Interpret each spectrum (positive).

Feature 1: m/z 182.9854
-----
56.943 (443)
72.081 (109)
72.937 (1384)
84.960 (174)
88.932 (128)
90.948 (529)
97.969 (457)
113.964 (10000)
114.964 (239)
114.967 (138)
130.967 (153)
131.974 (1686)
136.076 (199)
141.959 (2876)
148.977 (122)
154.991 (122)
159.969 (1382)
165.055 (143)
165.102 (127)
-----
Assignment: Likely inorganic or metal-containing ion. Estimated probability 0.80. It comes off at 0.9 min.

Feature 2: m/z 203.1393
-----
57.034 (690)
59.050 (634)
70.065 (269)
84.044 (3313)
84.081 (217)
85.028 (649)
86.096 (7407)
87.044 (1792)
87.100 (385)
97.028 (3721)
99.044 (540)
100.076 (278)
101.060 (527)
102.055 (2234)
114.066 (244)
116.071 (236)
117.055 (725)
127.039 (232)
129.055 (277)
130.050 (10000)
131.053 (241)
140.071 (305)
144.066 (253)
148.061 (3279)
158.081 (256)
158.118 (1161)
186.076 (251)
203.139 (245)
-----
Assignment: Neutral losses: CH3NO to 158.118. Main product ions: 130.050 C5H8NO3+, 97.028 C5H5O2+, 86.096 C5H12N+, 84.044 C4H6NO+. C9H19N2O3+; most likely C9H18N2O3 as [M+H]+. No structure assigned. Estimated probability 0.73. It comes off at 0.4 min.

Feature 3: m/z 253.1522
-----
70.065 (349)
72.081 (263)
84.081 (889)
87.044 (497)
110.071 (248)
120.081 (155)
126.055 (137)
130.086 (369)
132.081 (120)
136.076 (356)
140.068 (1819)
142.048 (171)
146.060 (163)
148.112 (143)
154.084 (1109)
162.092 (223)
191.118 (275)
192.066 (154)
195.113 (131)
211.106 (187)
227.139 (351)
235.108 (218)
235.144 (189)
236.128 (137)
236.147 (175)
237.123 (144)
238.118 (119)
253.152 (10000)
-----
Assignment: Neutral losses: C3H6 to 211.106. Fragment formulas: 154.084 C6H13NNaO2+, 140.068 C5H11NNaO2+, 84.081 C5H10N+. C11H22N2NaO3+; most likely C11H22N2O3 as [M+Na]+. No structure assigned. Class: Carboxylic acids and derivatives. Estimated probability 0.72. It comes off at 0.7 min.
Ranked candidates for C11H22N2O3 [M+Na]+: Leucylvaline, CC(C)CC(N)C(=O)NC(C(=O)O)C(C)C (5%); 3-methyl-2-(pentylcarbamoylamino)butanoic acid, CCCCCNC(=O)NC(C(=O)O)C(C)C (4%); Valylleucine, CC(C)CC(NC(=O)C(N)C(C)C)C(=O)O (3%); not listed (88%)

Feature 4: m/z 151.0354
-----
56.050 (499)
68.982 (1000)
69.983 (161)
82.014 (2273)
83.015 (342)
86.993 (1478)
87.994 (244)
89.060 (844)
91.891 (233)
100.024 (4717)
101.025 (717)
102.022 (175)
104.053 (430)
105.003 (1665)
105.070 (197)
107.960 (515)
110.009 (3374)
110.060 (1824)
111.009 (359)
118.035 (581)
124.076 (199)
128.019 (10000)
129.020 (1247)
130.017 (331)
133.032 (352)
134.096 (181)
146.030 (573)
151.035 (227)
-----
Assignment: Probably not a sample metabolite as such: magnesium adduct ion, MgC5H7N2O2+. Estimated probability 0.79. It comes off at 0.9 min.

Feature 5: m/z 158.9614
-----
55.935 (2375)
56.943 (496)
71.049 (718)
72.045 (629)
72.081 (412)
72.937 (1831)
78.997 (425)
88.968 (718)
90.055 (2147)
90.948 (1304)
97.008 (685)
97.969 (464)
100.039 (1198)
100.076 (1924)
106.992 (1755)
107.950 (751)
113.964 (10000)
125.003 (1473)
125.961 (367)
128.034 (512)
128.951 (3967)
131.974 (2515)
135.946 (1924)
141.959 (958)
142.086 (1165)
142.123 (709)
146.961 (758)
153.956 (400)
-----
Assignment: Likely inorganic or metal-containing ion. Estimated probability 0.80. It comes off at 0.7 min.

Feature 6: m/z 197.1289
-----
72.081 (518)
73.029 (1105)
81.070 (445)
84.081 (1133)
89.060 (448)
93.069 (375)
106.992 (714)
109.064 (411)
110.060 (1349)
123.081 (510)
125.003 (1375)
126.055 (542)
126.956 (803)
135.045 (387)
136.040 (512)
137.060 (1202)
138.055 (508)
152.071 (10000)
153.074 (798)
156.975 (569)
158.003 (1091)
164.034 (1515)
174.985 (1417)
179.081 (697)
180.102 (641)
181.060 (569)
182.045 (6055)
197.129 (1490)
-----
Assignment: Neutral losses: C2H7N to 152.071. Main product ions: 152.071 C8H10NO2+, 137.060 C8H9O2+, 110.060 C6H8NO+. Best ion formula, uncertain: C10H17N2O2+. Estimated probability 0.51. It comes off at 0.8 min.
Ranked candidates for C10H13NO2 [M+NH4]+: Salsolinol, CC1NCCc2cc(O)c(O)cc21 (36%); 3,4-Methylenedioxyamphetamine (MDA), CC(N)Cc1ccc2c(c1)OCO2 (3%); not listed (61%)

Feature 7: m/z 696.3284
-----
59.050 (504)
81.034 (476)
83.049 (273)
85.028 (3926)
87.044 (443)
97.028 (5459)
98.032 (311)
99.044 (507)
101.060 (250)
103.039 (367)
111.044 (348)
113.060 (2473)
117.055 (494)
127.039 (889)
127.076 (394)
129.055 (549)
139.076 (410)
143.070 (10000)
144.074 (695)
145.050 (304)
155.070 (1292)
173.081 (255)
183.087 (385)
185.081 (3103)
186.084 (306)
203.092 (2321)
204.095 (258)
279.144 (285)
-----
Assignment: Fragment formulas: 143.070 C7H11O3+, 97.028 C5H5O2+. C27H54NO19+; most likely C27H50O19 as [M+NH4]+. No structure assigned. Estimated probability 0.81. It comes off at 0.8 min.

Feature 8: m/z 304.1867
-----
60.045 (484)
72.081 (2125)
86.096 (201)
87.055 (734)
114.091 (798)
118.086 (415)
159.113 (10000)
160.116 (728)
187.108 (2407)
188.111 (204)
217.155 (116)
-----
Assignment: Assigned ions: 187.108 C8H15N2O3+, 159.113 C7H15N2O2+. Tentatively Ser-Val-Val, CC(C)C(NC(=O)C(NC(=O)C(N)CO)C(C)C)C(=O)O or a related isomer (C13H25N3O5, [M+H]+). Class: Polypeptides. Estimated probability 0.66. It comes off at 0.8 min.
Ranked candidates for C13H25N3O5 [M+H]+: Ser-Val-Val, CC(C)C(NC(=O)C(NC(=O)C(N)CO)C(C)C)C(=O)O (66%); not listed (34%)

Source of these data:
Sample origin: Homo sapiens
MS platform: Q Exactive
Study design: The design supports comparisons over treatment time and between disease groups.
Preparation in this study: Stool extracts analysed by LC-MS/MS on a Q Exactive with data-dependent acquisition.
Time: week 3
Material: feces
Clinical group: Crohn's disease
Project: Untargeted Metabolomics Samples UCSD
